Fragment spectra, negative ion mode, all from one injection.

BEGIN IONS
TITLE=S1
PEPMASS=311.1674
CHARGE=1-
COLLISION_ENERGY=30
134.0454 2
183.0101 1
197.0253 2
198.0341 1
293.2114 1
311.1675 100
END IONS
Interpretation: Composition C17H27O3S-; not identified further. Retention 753 s.

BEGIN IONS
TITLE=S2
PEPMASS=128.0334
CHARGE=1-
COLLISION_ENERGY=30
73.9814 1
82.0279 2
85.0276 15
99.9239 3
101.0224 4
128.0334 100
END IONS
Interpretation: Mass differences fit HCN to 101.0224, HNCO to 85.0276, CH2O2 to 82.0279. No confident formula. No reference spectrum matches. Retention 753 s.

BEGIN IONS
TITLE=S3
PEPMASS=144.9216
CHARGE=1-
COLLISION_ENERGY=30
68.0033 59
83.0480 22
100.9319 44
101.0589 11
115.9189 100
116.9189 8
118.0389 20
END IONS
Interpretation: Reads as inorganic or metal-containing ion. Retention 755 s.

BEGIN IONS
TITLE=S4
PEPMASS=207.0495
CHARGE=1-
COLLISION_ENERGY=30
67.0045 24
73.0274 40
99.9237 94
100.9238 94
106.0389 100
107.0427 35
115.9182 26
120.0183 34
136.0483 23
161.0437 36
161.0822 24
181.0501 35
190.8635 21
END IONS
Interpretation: Mass differences fit CH2O2 to 161.0437. No confident formula. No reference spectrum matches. Retention 763 s.

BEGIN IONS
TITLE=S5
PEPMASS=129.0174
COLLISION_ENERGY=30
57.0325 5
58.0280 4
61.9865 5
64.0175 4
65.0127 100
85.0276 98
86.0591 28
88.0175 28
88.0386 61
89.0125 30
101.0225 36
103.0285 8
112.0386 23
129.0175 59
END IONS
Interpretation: Mass differences fit CO to 101.0225, CO2 to 85.0276. No confident formula. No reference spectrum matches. Retention 766 s.

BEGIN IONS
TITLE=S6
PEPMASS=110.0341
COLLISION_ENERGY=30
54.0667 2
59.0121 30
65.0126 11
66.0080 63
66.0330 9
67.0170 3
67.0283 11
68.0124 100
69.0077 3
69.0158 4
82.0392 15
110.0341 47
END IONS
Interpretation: Mass differences fit CO to 82.0392, HNCO to 67.0283, CH3NO to 65.0126. No confident formula. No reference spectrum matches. Retention 767 s.

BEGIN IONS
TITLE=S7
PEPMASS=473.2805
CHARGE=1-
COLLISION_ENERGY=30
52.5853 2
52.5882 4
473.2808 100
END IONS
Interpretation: Composition C28H42O4P-; not identified further. A better scan would help confirm this. Retention 768 s.

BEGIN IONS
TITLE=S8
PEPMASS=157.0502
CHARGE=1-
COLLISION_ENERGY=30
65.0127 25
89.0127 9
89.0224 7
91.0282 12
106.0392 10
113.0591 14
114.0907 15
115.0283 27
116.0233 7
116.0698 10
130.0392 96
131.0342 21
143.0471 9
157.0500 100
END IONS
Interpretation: Tentative composition C7H9O4-. This spectrum alone may not be enough to confirm it. Much of the strong signal is not assigned to this ion. Retention 769 s.

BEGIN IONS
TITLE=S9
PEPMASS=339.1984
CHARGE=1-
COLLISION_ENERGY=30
68.3881 1
183.0101 2 C8H7O3S-
197.0270 1 C9H9O3S-
339.1985 100 C19H31O3S- precursor
END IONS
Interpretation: Likely formula C19H32O3S ([M-H]-, ion C19H31O3S-). Retention 770 s.

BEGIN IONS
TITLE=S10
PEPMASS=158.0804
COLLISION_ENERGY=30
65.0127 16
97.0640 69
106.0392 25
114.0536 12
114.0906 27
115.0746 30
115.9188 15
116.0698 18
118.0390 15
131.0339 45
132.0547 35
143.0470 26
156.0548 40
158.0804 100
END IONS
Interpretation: Mass differences fit C2H2O to 116.0698, HNCO to 115.0746, CO2 to 114.0906. No confident formula. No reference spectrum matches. Retention 775 s.

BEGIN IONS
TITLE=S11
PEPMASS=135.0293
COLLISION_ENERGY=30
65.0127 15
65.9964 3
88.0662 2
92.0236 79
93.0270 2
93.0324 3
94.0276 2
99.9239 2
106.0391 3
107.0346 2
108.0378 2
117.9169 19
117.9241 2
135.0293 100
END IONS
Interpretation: Tentative composition C4H7O5-. This spectrum alone may not be enough to confirm it. The spectrum may be mixed. Retention 777 s.

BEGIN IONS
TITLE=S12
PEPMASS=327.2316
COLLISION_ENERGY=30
59.0121 26
69.0327 2
107.0848 3
121.1001 4
135.1161 4 C10H15-
149.1318 3 C11H17-
163.1469 2
175.1477 2
177.1628 4
229.1946 14 C17H25- (loss of C5H6O2)
249.1849 3 C16H25O2- (loss of C6H6)
283.2419 66 C21H31- (loss of CO2)
284.2452 11
327.2315 100 C22H31O2- precursor
END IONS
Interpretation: A weak lead: FA 22:6, C22H32O2, [M-H]-. Retention 779 s.

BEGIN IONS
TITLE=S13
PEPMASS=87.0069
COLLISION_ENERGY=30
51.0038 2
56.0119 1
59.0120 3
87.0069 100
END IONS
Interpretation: Reads as inorganic or metal-containing ion. A better scan would help confirm this. Retention 780 s.

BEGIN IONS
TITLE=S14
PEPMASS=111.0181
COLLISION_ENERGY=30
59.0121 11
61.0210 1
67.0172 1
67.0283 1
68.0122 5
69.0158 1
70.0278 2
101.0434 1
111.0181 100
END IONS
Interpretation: Mass differences fit HNCO to 68.0122, CO2 to 67.0283. No confident formula. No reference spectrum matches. Retention 780 s.

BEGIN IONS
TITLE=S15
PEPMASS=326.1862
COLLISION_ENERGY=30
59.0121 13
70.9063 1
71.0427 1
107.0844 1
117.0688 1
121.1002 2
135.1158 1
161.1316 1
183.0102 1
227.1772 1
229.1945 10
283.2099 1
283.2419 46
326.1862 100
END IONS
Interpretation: Composition C18H29O3S-; not identified further. The selected precursor is its M+1 isotope peak. Retention 781 s.

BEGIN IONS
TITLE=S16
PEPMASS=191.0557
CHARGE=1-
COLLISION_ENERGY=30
74.0228 1
107.0231 4
121.0501 100 C4H9O4- (loss of C3H2O2)
122.0533 3
125.0334 1
131.0343 5 C5H7O4- (loss of C2H4O2)
149.0450 6 C5H9O5- (loss of C2H2O)
163.0607 9 C6H11O5- (loss of CO)
176.0096 1
191.0550 3 C7H11O6- precursor
END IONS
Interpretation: Tentative composition C7H11O6-. This ion alone may not settle the call. Retention 785 s.

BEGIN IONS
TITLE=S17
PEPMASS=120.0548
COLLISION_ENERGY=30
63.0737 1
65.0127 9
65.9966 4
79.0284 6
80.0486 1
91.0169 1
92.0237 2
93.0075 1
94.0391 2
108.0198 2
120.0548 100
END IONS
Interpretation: Mass differences fit C2H4 to 92.0237. No confident formula. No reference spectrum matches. Retention 786 s.

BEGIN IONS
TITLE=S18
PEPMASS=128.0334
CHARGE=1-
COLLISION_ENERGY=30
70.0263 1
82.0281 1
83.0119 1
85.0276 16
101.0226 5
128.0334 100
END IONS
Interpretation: Mass differences fit HCN to 101.0226, HNCO to 85.0276. No confident formula. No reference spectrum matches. Retention 788 s.

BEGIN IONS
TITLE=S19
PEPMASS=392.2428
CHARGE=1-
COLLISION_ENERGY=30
57.0327 14
59.0121 22
113.0952 36
141.0900 33
155.0695 32 C8H11O3-
167.1059 13 C10H15O2-
195.1014 29 C11H15O3-
207.1380 13 C13H19O2-
235.1326 48 C14H19O3-
271.2075 19
317.2112 15 C20H29O3- (loss of C2H5NO2)
319.2256 29 C20H31O3- (loss of C2H3NO2)
345.2420 53
392.2426 100 C22H34NO5- precursor
END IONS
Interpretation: Tentative composition C22H34NO5-. Retention 791 s.

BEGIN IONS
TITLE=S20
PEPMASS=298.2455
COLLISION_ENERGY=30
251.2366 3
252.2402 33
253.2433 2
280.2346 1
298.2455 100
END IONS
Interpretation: Composition C18H33O3-; not identified further. The selected precursor is its M+1 isotope peak. Retention 792 s.

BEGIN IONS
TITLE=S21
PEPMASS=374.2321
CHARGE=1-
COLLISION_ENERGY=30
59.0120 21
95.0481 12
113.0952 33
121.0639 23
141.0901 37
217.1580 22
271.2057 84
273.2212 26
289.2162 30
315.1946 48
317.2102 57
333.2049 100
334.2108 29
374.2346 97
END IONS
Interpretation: Candidate ion formulas, none certain: C22H32NO4- (55% of fragment height). If right, neutral C22H33NO4, [M-H]-. Assuming C22H32NO4-: assigned ions: 333.2049 C20H29O4-, 317.2102 C20H29O3-, 315.1946 C20H27O3-, 289.2162 C19H29O2-, 273.2212 C19H29O-, 271.2057 C19H27O-, 217.1580 C15H21O-. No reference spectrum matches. Retention 792 s.

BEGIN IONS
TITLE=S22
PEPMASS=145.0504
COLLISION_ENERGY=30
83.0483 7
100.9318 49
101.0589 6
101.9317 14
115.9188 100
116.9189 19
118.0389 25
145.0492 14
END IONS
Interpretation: Reads as inorganic or metal-containing ion. The spectrum may be mixed. Retention 792 s.

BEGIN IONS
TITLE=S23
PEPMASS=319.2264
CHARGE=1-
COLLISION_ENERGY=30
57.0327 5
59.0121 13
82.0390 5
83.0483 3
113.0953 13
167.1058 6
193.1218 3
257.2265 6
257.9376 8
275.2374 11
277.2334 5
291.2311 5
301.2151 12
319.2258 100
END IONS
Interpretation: Composition C20H31O3-; not identified further. Retention 793 s.

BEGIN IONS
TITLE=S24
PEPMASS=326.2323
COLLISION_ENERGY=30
88.0386 4
171.1011 6 C9H15O3-
183.0108 2
184.0142 2
185.1162 5 C10H17O3-
212.1274 3 C11H18NO3-
251.2007 3 C16H27O2- (loss of C2H5NO2)
253.2167 7 C16H29O2- (loss of C2H3NO2)
269.2111 35 C16H29O3- (loss of C2H3NO)
270.2145 4
278.2123 2
282.2069 2
283.1902 2 C16H27O4- (loss of C2H5N)
326.2321 100 C18H32NO4- precursor
END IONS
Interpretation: Tentative composition C18H32NO4-. Retention 794 s.

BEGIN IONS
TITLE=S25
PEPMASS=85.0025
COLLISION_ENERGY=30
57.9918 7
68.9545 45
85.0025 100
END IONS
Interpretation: Reads as inorganic or metal-containing ion. A better scan would help confirm this. The spectrum may be mixed. Retention 796 s.

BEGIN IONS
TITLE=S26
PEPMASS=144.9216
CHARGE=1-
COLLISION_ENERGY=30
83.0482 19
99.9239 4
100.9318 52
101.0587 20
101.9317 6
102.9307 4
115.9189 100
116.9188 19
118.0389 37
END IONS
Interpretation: Reads as inorganic or metal-containing ion. Retention 796 s.

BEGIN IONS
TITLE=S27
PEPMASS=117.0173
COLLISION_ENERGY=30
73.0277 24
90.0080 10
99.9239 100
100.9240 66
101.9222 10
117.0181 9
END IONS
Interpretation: Reads as inorganic or metal-containing ion. The spectrum may be mixed. Retention 797 s.

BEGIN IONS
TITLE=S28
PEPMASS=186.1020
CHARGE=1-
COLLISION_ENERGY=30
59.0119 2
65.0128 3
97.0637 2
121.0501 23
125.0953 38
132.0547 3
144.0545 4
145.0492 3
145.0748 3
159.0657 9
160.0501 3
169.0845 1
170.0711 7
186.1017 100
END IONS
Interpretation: No confident formula. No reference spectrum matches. Retention 798 s.

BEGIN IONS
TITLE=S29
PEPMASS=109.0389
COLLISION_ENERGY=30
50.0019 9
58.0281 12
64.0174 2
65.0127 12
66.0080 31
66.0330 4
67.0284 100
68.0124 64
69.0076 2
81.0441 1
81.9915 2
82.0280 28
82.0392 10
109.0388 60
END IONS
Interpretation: Mass differences fit HCN to 82.0280, C2H2O to 67.0284. No confident formula. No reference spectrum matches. Retention 798 s.

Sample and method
Organism: Homo sapiens
Preparation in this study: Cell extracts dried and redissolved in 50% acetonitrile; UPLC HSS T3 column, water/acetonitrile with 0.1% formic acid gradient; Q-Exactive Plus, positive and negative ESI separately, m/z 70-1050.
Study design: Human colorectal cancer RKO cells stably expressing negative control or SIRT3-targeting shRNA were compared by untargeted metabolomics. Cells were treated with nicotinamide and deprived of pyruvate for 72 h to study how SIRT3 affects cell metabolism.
Run details: method: negative mode, HSS T3 reversed phase; time: 72 h pyruvate deprivation; material: colorectal cancer cells; strain: RKO; genotype: SIRT3 knockdown (shSIRT3); treatment: nicotinamide 10 mM for 6 h, then pyruvate deprivation
Dataset: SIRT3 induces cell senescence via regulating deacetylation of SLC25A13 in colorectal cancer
